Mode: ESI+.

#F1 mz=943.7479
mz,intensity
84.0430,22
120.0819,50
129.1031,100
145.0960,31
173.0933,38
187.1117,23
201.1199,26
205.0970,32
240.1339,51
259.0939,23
Fragments with one fitting formula: 145.0960 C6H13N2O2+. Formula: undetermined. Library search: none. Eluted at 385 s.

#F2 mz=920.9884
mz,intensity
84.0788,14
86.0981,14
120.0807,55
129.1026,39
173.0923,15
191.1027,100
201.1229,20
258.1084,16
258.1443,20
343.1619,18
Fragments with one fitting formula: 129.1026 C6H13N2O+, 120.0807 C8H10N+. Formula: undetermined. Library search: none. Eluted at 400 s.

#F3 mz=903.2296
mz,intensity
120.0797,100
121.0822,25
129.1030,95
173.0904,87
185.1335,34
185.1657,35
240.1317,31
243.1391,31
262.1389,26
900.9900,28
Fragments with one fitting formula: 129.1030 C6H13N2O+. Formula: undetermined. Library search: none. Eluted at 413 s.

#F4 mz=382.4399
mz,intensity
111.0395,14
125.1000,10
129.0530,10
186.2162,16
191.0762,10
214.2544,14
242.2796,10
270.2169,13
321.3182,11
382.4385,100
Best ion formula, uncertain: C26H56N+. This scan alone may not settle the call. Eluted at 500 s.

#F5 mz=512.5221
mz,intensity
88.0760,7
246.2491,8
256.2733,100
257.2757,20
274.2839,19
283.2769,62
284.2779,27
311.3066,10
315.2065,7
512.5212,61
Fragments with one fitting formula: 88.0760 C4H10NO+. Formula: undetermined. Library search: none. Eluted at 546 s.

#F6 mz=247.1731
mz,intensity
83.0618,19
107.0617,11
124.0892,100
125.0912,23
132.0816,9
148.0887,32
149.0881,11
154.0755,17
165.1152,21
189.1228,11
The ion at 124.0892 would be the monomer if this is a proton-bound dimer. Formula: undetermined. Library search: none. Eluted at 555 s.

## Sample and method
MS platform: maXis
Study design: Bacterial isolates from the International Space Station were extracted with 50% methanol and profiled by C18 LC-MS/MS in positive mode. The study pairs metabolomic data with metagenomes of each isolate. Runs include isolate samples, solvent and resuspension buffer blanks.
Run type: blank
Method: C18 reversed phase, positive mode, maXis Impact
Dataset: Metabolome vs Metagenome Project
Keywords: Bacteria, ISS
Repository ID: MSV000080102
